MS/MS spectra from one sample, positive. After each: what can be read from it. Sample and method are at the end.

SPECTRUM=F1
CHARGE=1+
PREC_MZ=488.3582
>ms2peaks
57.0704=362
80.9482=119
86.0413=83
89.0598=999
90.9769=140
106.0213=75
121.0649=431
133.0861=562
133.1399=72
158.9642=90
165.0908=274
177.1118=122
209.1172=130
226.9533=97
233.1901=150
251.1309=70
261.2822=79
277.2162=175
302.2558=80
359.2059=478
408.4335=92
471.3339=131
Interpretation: Likely CC(C)(C)CC(C)(C)c1ccc(OCCOCCOCCOCCOCCOCCO)cc1 (C26H46O7, [M+NH4]+). Likely class: Benzene and substituted derivatives. Elutes at 262 s.
Annotated peaks: 57.0704 C4H9+ (piece *C(C)(C)C); 121.0649 C8H9O+; 165.0908 C10H13O2+; 209.1172 C12H17O3+; 233.1901 C16H25O+ (piece *CCOc1ccc(C(C)(C)CC(C)(C)C)cc1); 359.2059 C18H31O7+ (piece *c1ccc(OCCOCCOCCOCCOCCOCCO)cc1); 471.3339 C26H47O7+ (NH3 lost)
Structure candidates for C26H46O7 [M+NH4]+, most likely first: CC(C)(C)CC(C)(C)c1ccc(OCCOCCOCCOCCOCCOCCO)cc1 76%; something else 24%

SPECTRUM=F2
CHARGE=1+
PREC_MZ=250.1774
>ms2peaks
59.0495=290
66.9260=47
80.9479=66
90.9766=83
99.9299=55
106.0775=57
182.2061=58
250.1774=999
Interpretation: [M+Na]+ of C13H25NO2; a weak lead is 13-aminotridec-8-enoic acid, NCCCCC=CCCCCCCC(=O)O or something close to it. Likely class: Fatty Acyls. This ion alone may not settle the call. Elutes at 283 s.
Annotated peaks: 59.0495 C3H7O+; 106.0775 C8H10+•; 250.1774 C13H25NNaO2+ (precursor)

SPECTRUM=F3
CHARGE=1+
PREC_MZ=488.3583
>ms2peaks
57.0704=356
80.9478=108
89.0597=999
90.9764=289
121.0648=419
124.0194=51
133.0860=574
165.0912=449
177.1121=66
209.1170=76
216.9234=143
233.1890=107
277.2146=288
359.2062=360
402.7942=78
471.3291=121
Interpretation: Likely CC(C)(C)CC(C)(C)c1ccc(OCCOCCOCCOCCOCCOCCO)cc1 (C26H46O7, [M+NH4]+). Likely class: Benzene and substituted derivatives. Elutes at 295 s.
Annotated peaks: 57.0704 C4H9+ (piece *C(C)(C)C); 121.0648 C8H9O+; 165.0912 C10H13O2+; 209.1170 C12H17O3+; 233.1890 C16H25O+ (piece *CCOc1ccc(C(C)(C)CC(C)(C)C)cc1); 359.2062 C18H31O7+ (piece *c1ccc(OCCOCCOCCOCCOCCOCCO)cc1)
Structure candidates for C26H46O7 [M+NH4]+, most likely first: CC(C)(C)CC(C)(C)c1ccc(OCCOCCOCCOCCOCCOCCO)cc1 73%; something else 27%

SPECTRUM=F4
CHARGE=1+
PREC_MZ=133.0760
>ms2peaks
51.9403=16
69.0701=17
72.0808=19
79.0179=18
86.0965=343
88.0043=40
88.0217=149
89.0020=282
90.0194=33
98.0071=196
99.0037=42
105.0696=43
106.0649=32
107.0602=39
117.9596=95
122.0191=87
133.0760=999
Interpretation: Best ion formula, uncertain: C8H9N2+. Possibly formed in the source. Elutes at 320 s.

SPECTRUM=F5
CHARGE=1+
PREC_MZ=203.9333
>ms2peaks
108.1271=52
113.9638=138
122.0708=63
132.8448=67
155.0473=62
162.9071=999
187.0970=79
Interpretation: Likely inorganic or metal-containing ion. Elutes at 542 s.

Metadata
MS platform: Q Exactive
Run details: run type: blank; method: C18 RP UHPLC positive, Q Exactive
Title: Neurogerm Core buffer-stored samples.
Tags: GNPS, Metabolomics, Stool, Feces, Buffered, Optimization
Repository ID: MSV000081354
